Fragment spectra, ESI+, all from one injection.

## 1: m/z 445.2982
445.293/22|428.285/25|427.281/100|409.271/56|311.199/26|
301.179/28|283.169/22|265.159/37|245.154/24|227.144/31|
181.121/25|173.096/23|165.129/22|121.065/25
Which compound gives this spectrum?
Ion formula C27H41O5+; adduct and structure open. A better scan would help confirm this. RT = 5.8 min

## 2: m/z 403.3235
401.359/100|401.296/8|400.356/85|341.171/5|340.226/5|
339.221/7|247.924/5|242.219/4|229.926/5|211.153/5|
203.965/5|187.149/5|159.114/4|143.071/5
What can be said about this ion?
Ion formula C26H43O3+; adduct and structure open. A better scan would help confirm this. Much of the strong signal is not assigned to this ion. RT = 4.6 min

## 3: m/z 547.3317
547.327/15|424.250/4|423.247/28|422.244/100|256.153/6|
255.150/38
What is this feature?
Likely formula C32H42N4O4 ([M+H]+, ion C32H43N4O4+). RT = 4.6 min

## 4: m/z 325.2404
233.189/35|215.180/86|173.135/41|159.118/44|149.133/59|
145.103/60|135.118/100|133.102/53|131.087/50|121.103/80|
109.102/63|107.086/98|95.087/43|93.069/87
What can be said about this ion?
A weak lead: MG 16:3, C19H32O4, [M+H]+. RT = 5.5 min.
Peaks:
95.087: C7H11+
107.086: C8H11+
109.102: C8H13+
121.103: C9H13+
131.087: C10H11+
133.102: C10H13+
135.118: C10H15+
145.103: C11H13+
149.133: C11H17+
159.118: C12H15+
215.180: C16H23+

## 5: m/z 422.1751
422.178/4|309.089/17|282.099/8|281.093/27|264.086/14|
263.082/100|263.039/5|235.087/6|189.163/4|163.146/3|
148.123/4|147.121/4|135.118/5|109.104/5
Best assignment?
Likely formula C23H23N3O5 ([M+H]+, ion C23H24N3O5+). RT = 5.0 min.
Peaks:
135.118: C10H15+
235.087: C15H11N2O+
263.082: C16H11N2O2+
281.093: C16H13N2O3+
309.089: C17H13N2O4+
422.178: C23H24N3O5+ (precursor)
Chance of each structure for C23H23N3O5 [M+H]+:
0.11 CC(C)CC(NC(=O)c1cc2c([nH]c3ccccc32)c(-c2ccc(CO)o2)n1)C(=O)O (in silico)
0.08 CCC(C)C(NC(=O)c1cc2c([nH]c3ccccc32)c(-c2ccc(CO)o2)n1)C(=O)O (in silico)
0.81 other

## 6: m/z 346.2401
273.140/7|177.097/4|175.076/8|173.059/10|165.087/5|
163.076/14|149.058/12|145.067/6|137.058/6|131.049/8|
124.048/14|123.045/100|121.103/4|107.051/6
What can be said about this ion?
Ion formula probably C21H32NO3+. A better scan would help confirm this. RT = 5.8 min.
Peaks:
107.051: C7H7O+
123.045: C7H7O2+
131.049: C9H7O+
145.067: C10H9O+
163.076: C10H11O2+
175.076: C11H11O2+

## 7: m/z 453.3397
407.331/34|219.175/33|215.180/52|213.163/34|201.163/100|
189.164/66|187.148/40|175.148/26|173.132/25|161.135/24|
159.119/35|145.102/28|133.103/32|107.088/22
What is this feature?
Ion formula C30H45O3+; adduct and structure open. A better scan would help confirm this. RT = 5.3 min

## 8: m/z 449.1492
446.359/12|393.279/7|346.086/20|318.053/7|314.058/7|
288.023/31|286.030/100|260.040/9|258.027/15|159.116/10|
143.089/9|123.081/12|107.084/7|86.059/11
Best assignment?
Ion formula probably C22H26ClN2O6+. A better scan would help confirm this. Much of the strong signal is not assigned to this ion. RT = 4.3 min

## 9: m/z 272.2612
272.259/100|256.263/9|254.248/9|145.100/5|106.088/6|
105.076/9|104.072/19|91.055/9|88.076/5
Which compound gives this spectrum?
Likely formula C16H33NO2 ([M+H]+, ion C16H34NO2+). RT = 5.0 min

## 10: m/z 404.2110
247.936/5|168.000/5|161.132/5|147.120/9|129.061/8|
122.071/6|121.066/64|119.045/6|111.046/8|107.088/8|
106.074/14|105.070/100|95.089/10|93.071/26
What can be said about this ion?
Likely formula C22H26O6 ([M+NH4]+, ion C22H30NO6+). A better scan would help confirm this. RT = 4.9 min.
Peaks:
93.071: C7H9+
105.070: C8H9+
121.066: C8H9O+
Chance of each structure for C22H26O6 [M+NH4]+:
0.28 Cc1ccc(C2OC3COC(c4ccc(C)cc4)OC3C(C(O)CO)O2)cc1
0.09 Cc1ccc(C2OCC(C3OC(c4ccc(C)cc4)OC3C(O)CO)O2)cc1
0.08 Cc1ccc(C2OCC(C(O)C(O)C3COC(c4ccc(C)cc4)O3)O2)cc1
0.06 Cc1ccc(COC2OC3COC(c4ccc(C)cc4)OC3C(O)C2O)cc1
0.04 CC1(c2ccccc2)OC2COC(C)(c3ccccc3)OC2C(C(O)CO)O1
0.45 other

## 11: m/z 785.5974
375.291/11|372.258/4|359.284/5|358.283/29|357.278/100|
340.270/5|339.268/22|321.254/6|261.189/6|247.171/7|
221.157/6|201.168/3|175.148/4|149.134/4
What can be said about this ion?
Ion formula C48H81O8+; adduct and structure open. A better scan would help confirm this. RT = 5.4 min

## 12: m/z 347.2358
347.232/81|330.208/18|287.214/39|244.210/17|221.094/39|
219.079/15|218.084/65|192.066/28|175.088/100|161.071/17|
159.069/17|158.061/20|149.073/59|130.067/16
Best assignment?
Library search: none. No confident formula. Neutral losses: NH3 to 330.208, C2H4O2 to 287.214. RT = 4.8 min

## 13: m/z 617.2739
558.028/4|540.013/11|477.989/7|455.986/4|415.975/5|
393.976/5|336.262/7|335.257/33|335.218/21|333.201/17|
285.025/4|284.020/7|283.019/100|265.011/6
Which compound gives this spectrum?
Likely formula C27H47O12P ([M+Na]+, ion C27H47NaO12P+). Class: Glycerophospholipids. A better scan would help confirm this. RT = 5.3 min.
Peaks:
335.257: C19H36NaO3+

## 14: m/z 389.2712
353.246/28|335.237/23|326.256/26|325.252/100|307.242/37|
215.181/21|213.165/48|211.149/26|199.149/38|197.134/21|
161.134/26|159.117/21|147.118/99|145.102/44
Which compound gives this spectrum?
Ion formula C24H37O4+; adduct and structure open. Class: Steroids and steroid derivatives. RT = 5.6 min.
Peaks:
145.102: C11H13+
147.118: C11H15+
159.117: C12H15+
161.134: C12H17+
197.134: C15H17+
199.149: C15H19+
211.149: C16H19+
213.165: C16H21+
215.181: C16H23+

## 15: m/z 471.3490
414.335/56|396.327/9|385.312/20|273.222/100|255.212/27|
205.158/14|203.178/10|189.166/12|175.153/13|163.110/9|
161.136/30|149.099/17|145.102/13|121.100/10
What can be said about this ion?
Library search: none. No confident formula. Fragments with one fitting formula: 145.102 C11H13+. RT = 4.5 min

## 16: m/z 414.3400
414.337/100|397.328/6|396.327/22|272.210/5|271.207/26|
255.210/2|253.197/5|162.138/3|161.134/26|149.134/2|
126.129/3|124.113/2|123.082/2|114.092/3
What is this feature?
Tentatively Solasodine, CC1CCC2(NC1)OC1CC3C4CC=C5CC(O)CCC5(C)C4CCC3(C)C1C2C (C27H43NO2, [M+H]+). Class: Steroids and steroid derivatives. RT = 4.7 min.
Peaks:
114.092: C6H12NO+
123.082: C8H11O+
124.113: C8H14N+
126.129: C8H16N+
161.134: C12H17+
253.197: C19H25+
271.207: C19H27O+
396.327: C27H42NO+ loss of H2O
414.337: C27H44NO2+ (precursor)
Chance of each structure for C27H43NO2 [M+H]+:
0.60 Solasodine, CC1CCC2(NC1)OC1CC3C4CC=C5CC(O)CCC5(C)C4CCC3(C)C1C2C
0.06 CC1CCC2(NC1)OC1CC3C4CCC5CCC=C(O)C5(C)C4CCC3(C)C1C2C
0.34 other

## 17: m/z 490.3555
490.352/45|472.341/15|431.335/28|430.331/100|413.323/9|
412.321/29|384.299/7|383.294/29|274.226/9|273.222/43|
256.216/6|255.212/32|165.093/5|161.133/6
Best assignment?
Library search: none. No confident formula. Fragments with one fitting formula: 165.093 C10H13O2+, 161.133 C12H17+. RT = 4.5 min

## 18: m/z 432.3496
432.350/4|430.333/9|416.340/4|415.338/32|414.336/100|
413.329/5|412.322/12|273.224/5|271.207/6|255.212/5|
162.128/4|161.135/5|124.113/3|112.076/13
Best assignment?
Ion formula C27H46NO3+; adduct and structure open. A better scan would help confirm this. RT = 4.0 min

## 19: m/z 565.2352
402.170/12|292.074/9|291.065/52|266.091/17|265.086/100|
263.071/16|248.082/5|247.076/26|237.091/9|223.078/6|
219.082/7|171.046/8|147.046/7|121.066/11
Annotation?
Ion formula probably C34H33N2O6+. A better scan would help confirm this. RT = 4.0 min

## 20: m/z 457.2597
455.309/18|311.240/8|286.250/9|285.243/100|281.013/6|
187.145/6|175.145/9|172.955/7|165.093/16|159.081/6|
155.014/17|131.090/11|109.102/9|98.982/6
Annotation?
Ion formula probably C20H42O9P+. RT = 5.8 min

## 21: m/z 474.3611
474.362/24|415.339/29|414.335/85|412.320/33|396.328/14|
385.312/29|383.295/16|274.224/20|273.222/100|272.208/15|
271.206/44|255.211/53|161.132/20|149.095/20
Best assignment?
Ion formula C29H48NO4+; adduct and structure open. A better scan would help confirm this. RT = 4.9 min

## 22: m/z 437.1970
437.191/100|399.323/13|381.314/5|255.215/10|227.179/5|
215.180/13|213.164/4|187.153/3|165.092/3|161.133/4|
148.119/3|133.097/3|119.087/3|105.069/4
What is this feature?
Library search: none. No confident formula. Fragments with one fitting formula: 161.133 C12H17+, 133.097 C5H13N2O2+, 119.087 C9H11+. RT = 5.6 min

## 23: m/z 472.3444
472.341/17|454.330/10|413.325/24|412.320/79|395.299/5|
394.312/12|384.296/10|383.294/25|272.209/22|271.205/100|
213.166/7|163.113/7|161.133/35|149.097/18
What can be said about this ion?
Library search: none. No confident formula. Fragments with one fitting formula: 163.113 C11H15O+, 161.133 C12H17+, 149.097 C10H13O+. RT = 4.8 min

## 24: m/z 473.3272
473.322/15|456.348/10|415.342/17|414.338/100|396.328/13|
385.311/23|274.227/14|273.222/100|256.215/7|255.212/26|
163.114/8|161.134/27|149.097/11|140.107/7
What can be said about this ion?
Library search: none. No confident formula. Fragments with one fitting formula: 161.134 C12H17+, 149.097 C10H13O+. RT = 4.4 min

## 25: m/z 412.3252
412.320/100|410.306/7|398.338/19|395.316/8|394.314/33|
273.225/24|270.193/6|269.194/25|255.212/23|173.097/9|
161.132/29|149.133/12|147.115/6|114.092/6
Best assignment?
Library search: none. No confident formula. Neutral losses: H2O to 394.314. Fragments with one fitting formula: 149.133 C11H17+. RT = 4.5 min

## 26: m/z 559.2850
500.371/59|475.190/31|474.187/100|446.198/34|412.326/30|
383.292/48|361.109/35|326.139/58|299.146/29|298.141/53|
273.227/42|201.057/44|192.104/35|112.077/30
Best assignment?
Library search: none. No confident formula. RT = 5.6 min

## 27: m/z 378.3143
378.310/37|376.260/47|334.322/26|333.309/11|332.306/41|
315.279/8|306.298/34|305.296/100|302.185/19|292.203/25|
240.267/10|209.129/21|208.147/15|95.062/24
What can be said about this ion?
Ion formula probably C22H40N3O2+. RT = 5.3 min.
Peaks:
95.062: C5H7N2+
208.147: C13H20O2+•
292.203: C16H26N3O2+ loss of C6H14
305.296: C20H37N2+ loss of C2H3NO2
334.322: C21H40N3+ loss of CO2
378.310: C22H40N3O2+ (precursor)
Chance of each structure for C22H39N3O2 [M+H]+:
0.18 CCCCCCC=CCCCCCCCCNC(Cc1cnc[nH]1)C(=O)O (in silico)
0.82 other

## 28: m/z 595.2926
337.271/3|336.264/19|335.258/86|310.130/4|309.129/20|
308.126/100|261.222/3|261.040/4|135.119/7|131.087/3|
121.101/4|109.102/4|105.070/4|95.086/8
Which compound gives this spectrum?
Ion formula C27H48O12P+; adduct and structure open. Another ion of the same compound would help confirm this. RT = 5.3 min

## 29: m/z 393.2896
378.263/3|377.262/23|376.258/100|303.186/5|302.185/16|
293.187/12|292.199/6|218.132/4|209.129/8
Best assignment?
Ion formula probably C21H37N4O3+. Another ion of the same compound would help confirm this. RT = 5.3 min

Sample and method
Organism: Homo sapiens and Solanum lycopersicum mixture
Instrument: maXis
Sample metadata: serum percent: 0; extract: 70/30 methanol/water, SPE Oasis HLB; material: mixture of human serum (NIST SRM 1950), human fecal extracts and tomato seedling extract
Title: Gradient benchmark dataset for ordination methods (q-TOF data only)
